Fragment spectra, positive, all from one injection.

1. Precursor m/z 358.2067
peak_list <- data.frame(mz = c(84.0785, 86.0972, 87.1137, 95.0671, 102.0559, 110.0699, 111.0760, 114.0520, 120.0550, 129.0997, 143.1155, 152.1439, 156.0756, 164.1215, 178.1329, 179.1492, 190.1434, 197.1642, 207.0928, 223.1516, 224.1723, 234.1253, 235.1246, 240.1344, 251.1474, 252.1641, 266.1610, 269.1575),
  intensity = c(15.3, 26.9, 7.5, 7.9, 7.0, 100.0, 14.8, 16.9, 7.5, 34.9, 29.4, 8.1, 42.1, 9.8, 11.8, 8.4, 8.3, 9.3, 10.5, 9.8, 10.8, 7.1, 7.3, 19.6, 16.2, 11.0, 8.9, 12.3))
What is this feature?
Low-mass fragments fit 152.1439 C10H18N+, 102.0559 C4H8NO2+, 86.0972 C5H12N+. Often a marker: 86.0972 (leucine or isoleucine immonium); isomers are possible. No confident formula. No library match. Retention time: 5.5 min.

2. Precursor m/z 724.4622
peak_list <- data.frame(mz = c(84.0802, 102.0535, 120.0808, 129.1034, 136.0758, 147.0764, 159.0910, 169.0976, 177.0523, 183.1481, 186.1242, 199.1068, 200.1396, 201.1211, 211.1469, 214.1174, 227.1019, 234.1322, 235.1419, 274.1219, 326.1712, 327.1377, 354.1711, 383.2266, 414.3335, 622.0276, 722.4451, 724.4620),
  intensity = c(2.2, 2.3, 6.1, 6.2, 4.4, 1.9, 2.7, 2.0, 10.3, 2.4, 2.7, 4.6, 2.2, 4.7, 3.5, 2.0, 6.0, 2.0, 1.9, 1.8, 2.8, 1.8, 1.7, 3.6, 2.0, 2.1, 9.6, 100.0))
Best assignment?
Low-mass fragments fit 102.0535 C4H8NO2+, 84.0802 C5H10N+. Often a marker: 84.0802 (lysine or pipecolate immonium); isomers are possible. No confident formula. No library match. Retention time: 5.6 min.

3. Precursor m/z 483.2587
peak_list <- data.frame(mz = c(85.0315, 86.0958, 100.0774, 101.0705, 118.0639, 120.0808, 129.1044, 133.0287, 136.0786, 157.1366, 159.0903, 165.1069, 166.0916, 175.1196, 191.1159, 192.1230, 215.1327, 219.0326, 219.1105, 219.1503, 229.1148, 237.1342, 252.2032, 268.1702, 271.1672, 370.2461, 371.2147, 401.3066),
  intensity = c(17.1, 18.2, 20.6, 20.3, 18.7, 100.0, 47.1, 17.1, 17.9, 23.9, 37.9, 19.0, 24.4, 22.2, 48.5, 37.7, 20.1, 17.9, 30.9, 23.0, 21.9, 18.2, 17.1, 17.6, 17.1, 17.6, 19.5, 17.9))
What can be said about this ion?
Likely formula C26H34N4O5 ([M+H]+, ion C26H35N4O5+). This scan alone may not settle the call. Confidence 0.90. Retention time: 5.5 min.
Structure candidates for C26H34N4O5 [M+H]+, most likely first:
- CC(N)C(=O)NC(Cc1ccccc1)C(=O)NC(C(=O)NC(Cc1ccccc1)C(=O)O)C(C)C (in silico): 0.10
- CC(NC(=O)C(N)Cc1ccccc1)C(=O)NC(C(=O)NC(Cc1ccccc1)C(=O)O)C(C)C (in silico): 0.05
- none of these: 0.85

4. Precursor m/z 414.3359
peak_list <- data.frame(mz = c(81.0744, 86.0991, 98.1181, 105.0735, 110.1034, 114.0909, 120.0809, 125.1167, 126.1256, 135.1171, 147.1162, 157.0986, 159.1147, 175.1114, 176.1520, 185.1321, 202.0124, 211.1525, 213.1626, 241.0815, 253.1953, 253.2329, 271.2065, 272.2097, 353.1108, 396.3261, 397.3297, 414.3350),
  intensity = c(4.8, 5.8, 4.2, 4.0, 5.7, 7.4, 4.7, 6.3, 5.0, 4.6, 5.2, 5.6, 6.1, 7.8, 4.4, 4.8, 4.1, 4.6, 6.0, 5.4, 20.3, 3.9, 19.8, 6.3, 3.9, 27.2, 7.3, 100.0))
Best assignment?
Mass differences fit H2O to 396.3261. Fragments: 396.3261 C27H42NO+, 271.2065 C19H27O+, 253.1953 C19H25+, 175.1114 C12H15O+. Ion formula C27H44NO2+; adduct and structure open. Retention time: 5.7 min.

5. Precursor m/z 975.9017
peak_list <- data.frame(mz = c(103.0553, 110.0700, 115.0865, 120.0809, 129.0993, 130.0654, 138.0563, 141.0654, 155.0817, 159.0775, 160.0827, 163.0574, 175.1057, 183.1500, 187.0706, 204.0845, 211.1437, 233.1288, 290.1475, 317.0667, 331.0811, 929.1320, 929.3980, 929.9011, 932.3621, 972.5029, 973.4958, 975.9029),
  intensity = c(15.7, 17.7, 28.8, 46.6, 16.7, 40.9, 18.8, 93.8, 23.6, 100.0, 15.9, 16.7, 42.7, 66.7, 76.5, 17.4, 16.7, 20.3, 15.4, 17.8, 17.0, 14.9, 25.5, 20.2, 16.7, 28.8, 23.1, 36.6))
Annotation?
Mass differences fit CH2O2 to 929.9011. Low-mass fragments fit 130.0654 C9H8N+, 115.0865 C5H11N2O+, 103.0553 C8H7+. Often a marker: 130.0654 (indole methylene); isomers are possible. No confident formula. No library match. Retention time: 5.6 min.

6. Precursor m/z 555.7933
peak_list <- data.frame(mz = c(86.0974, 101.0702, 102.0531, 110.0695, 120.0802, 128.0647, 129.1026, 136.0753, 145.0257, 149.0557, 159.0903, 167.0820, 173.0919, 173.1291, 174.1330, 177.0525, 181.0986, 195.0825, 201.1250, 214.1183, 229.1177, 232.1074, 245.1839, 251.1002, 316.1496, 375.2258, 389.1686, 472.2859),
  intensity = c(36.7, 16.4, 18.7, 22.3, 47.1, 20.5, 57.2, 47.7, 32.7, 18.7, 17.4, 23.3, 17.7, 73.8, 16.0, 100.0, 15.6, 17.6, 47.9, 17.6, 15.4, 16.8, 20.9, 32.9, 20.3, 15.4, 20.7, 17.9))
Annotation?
Low-mass fragments fit 101.0702 C4H9N2O+, 86.0974 C5H12N+. Often a marker: 86.0974 (leucine or isoleucine immonium); isomers are possible. No confident formula. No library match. Retention time: 5.4 min.

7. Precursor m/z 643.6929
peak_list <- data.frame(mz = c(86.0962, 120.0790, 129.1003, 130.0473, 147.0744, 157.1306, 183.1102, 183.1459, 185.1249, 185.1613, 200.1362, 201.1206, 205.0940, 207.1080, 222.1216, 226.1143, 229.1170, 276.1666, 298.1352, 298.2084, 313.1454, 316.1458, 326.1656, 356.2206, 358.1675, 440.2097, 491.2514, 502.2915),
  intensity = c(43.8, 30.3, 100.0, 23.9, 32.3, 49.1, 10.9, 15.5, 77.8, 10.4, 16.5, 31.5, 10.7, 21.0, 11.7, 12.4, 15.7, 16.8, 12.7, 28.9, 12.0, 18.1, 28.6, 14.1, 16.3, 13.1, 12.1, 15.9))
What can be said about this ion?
Low-mass fragments fit 86.0962 C5H12N+. Often a marker: 86.0962 (leucine or isoleucine immonium); isomers are possible. No confident formula. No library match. Retention time: 5.5 min.

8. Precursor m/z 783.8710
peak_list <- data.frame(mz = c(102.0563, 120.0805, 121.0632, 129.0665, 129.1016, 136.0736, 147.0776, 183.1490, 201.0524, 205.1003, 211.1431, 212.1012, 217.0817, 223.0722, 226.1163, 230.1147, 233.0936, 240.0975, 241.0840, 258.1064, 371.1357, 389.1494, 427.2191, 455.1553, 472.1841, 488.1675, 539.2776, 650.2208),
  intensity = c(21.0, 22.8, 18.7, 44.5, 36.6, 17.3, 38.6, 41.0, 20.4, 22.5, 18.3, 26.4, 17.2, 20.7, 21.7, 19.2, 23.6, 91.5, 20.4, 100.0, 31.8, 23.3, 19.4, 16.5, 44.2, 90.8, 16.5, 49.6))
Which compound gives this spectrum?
Low-mass fragments fit 102.0563 C4H8NO2+. No confident formula. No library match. Retention time: 5.7 min.

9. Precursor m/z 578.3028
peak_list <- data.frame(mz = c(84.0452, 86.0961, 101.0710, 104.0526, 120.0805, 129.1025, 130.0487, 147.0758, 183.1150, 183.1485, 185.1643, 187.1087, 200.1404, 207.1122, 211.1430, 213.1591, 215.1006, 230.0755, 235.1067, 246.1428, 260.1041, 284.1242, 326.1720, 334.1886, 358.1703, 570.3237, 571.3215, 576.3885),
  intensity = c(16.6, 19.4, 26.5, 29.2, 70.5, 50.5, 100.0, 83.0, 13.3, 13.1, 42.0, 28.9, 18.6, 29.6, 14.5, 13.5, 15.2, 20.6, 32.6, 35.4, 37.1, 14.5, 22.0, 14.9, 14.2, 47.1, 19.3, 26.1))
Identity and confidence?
Low-mass fragments fit 147.0758 C5H11N2O3+, 101.0710 C4H9N2O+, 86.0961 C5H12N+, 84.0452 C4H6NO+. Often a marker: 86.0961 (leucine or isoleucine immonium), 84.0452 (glutamate or glutamine fragment); isomers are possible. No confident formula. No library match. Retention time: 5.6 min.

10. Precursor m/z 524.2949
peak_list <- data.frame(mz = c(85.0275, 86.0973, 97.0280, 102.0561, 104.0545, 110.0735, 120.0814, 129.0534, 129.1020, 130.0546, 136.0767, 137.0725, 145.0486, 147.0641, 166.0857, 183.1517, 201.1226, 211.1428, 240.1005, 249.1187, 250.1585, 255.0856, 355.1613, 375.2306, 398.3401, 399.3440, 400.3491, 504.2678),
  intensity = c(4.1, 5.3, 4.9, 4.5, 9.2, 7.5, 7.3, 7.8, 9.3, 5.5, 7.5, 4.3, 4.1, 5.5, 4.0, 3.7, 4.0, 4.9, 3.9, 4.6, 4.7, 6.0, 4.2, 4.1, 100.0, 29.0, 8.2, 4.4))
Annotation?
Low-mass fragments fit 136.0767 C8H10NO+, 86.0973 C5H12N+. No confident formula. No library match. Retention time: 5.7 min.

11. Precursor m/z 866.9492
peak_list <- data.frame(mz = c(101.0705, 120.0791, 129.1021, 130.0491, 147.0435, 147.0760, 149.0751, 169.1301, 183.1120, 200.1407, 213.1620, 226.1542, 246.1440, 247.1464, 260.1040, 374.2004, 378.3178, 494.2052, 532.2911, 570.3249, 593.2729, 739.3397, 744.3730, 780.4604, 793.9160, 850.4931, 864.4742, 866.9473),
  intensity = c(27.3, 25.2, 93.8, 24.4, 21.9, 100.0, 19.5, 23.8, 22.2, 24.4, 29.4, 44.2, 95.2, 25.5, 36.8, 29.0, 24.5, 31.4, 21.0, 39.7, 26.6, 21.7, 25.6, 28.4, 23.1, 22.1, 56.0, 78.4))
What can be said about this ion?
Low-mass fragments fit 101.0705 C4H9N2O+. No confident formula. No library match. Retention time: 5.6 min.

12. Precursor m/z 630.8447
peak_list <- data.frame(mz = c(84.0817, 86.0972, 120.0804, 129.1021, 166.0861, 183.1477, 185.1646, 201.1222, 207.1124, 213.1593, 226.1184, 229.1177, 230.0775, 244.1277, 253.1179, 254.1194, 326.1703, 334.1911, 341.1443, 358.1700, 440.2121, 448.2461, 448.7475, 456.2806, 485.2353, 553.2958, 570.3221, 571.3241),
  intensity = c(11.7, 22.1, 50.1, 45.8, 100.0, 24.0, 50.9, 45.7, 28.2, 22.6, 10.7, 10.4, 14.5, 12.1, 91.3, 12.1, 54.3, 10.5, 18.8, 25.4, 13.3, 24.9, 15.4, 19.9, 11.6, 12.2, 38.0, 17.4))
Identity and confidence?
Low-mass fragments fit 86.0972 C5H12N+, 84.0817 C5H10N+. Often a marker: 86.0972 (leucine or isoleucine immonium); isomers are possible. No confident formula. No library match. Retention time: 5.6 min.

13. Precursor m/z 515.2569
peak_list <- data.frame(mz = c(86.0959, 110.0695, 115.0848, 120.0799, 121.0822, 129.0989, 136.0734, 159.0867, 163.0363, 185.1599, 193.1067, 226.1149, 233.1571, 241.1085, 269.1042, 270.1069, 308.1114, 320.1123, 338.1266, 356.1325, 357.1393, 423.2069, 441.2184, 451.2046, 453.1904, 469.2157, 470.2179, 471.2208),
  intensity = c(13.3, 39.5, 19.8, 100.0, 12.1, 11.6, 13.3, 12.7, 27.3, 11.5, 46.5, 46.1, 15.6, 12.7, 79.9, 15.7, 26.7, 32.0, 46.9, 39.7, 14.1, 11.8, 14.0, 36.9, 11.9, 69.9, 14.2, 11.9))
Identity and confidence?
Mass differences fit C2H6O to 469.2157. Low-mass fragments fit 86.0959 C5H12N+. No confident formula. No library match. Retention time: 5.5 min.

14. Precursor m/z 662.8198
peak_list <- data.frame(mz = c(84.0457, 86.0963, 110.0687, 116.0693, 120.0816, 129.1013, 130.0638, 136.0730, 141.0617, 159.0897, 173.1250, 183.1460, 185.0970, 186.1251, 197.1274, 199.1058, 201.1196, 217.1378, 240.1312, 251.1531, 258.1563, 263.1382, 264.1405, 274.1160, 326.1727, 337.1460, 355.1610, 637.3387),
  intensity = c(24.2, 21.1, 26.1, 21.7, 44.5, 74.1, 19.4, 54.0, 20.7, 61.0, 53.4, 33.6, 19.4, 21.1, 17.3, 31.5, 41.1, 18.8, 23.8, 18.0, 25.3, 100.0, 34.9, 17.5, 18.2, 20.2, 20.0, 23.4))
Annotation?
Low-mass fragments fit 116.0693 C5H10NO2+, 86.0963 C5H12N+, 84.0457 C4H6NO+. Often a marker: 86.0963 (leucine or isoleucine immonium), 84.0457 (glutamate or glutamine fragment); isomers are possible. No confident formula. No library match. Retention time: 5.5 min.

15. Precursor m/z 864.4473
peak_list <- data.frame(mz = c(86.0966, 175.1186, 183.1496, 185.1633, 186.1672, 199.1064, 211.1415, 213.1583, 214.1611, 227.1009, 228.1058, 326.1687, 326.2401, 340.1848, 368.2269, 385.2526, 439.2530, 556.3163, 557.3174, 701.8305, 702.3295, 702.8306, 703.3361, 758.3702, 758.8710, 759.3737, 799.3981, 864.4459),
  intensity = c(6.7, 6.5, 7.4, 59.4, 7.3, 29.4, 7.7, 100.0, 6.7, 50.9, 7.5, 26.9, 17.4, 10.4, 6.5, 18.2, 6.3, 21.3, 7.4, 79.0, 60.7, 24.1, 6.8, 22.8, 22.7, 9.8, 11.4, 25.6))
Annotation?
Low-mass fragments fit 86.0966 C5H12N+. No confident formula. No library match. Retention time: 5.4 min.

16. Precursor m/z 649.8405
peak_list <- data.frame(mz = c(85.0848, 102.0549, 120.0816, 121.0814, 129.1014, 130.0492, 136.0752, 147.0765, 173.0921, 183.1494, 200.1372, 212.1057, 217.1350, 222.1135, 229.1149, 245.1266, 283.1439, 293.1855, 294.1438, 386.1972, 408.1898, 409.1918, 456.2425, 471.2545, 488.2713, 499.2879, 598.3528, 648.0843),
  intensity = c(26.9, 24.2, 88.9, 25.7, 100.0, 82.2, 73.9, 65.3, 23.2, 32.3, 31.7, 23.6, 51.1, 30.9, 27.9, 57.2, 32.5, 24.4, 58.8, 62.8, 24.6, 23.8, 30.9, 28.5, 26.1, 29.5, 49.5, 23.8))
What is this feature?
Low-mass fragments fit 102.0549 C4H8NO2+. No confident formula. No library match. Retention time: 5.6 min.

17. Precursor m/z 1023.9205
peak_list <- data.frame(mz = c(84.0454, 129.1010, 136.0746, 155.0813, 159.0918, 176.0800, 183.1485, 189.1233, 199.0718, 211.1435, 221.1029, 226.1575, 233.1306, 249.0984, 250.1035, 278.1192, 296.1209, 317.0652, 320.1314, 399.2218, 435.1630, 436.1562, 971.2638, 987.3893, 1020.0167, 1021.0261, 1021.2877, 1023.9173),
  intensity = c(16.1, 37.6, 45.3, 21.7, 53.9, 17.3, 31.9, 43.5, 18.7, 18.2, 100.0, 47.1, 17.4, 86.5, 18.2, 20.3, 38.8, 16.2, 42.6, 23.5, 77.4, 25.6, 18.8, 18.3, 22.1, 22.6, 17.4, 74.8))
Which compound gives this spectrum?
Low-mass fragments fit 84.0454 C4H6NO+. Often a marker: 84.0454 (glutamate or glutamine fragment); isomers are possible. No confident formula. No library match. Retention time: 5.6 min.

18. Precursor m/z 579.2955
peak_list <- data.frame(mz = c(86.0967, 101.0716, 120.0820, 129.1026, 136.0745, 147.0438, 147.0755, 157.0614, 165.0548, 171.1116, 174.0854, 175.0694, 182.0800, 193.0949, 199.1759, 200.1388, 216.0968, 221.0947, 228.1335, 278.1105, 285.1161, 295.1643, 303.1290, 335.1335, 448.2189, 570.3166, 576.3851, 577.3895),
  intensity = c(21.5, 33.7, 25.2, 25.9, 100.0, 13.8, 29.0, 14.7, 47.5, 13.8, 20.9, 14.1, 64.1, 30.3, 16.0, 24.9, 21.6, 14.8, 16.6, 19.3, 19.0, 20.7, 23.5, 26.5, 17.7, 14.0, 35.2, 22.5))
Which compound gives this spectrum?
Low-mass fragments fit 147.0755 C5H11N2O3+, 101.0716 C4H9N2O+, 86.0967 C5H12N+. Often a marker: 86.0967 (leucine or isoleucine immonium); isomers are possible. No confident formula. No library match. Retention time: 5.6 min.

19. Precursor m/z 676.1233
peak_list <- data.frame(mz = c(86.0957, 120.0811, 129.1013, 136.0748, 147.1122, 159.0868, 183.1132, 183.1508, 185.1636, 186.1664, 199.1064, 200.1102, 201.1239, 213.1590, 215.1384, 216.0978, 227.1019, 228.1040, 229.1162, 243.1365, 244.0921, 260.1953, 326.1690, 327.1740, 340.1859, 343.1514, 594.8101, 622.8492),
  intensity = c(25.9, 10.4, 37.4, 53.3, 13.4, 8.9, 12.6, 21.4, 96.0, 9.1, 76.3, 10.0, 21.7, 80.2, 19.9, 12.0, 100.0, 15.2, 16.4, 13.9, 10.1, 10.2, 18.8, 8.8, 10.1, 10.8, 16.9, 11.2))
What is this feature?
Low-mass fragments fit 147.1122 C6H15N2O2+, 86.0957 C5H12N+. Often a marker: 86.0957 (leucine or isoleucine immonium); isomers are possible. No confident formula. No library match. Retention time: 5.7 min.

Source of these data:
Organism or sample type: Solanum tuberosum
MS platform: maXis Impact
Material: potato tuber
Strain: All Blue
Treatment: Baked
Flesh color: Purple
Method: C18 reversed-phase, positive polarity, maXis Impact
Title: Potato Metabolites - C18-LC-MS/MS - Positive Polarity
Tags: Potato metabolites
MassIVE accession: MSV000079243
